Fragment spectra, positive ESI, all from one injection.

{"spectrum": "S1", "prec_mz": 333.2038, "ce": 27.5, "productMz": [333.2039,98.9849,195.0998,203.0704,176.9900,81.0704,100.9890,91.0546,93.0708,95.0861,231.0655,121.0654,121.1014,188.0473,218.1757,79.0549,302.2430,303.8506], "ab": [999,95,36,20,15,12,12,10,10,10,10,9,9,9,9,8,8,8], "label": ["C18H30NaO4+ precursor","","C9H16NaO3+","","","C6H9+","","C7H7+","C7H9+","C7H11+","","C8H9O+","C9H13+","","","C6H7+","",""]}
Tentative composition C18H30NaO4+. Confidence 0.79.

{"spectrum": "S2", "prec_mz": 333.1910, "ce": 27.5, "productMz": [153.1277,85.0291,174.1128,138.0914,171.1378,110.0969,81.0706,141.1276,84.0451,135.1172,72.0818,93.0706,71.0499,297.1810,98.9847,107.0859,171.1208,55.0550], "ab": [999,550,489,477,426,420,402,357,325,311,297,295,283,279,258,248,217,209], "label": ["C10H17O+","C4H5O2+","","","C10H19O2+","","C6H9+","C9H17O+","","C10H15+","","C7H9+","C4H7O+","","","C8H11+","","C4H7+"]}
Likely formula C16H28O7 ([M+H]+, ion C16H29O7+). Confidence 0.84.

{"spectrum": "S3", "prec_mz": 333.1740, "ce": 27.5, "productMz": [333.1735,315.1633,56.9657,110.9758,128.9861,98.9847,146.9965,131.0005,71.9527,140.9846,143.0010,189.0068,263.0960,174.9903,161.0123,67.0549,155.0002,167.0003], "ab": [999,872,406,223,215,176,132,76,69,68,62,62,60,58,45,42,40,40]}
Reads as calcium adduct ion (CaC18H29O3+). Confidence 0.52.

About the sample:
Organism listed for the study: Euonymus alatus
Mass spectrometer: Q Exactive
Title: Reference metabolome of Euonymus alatus, several tissues, redundant spectra removed
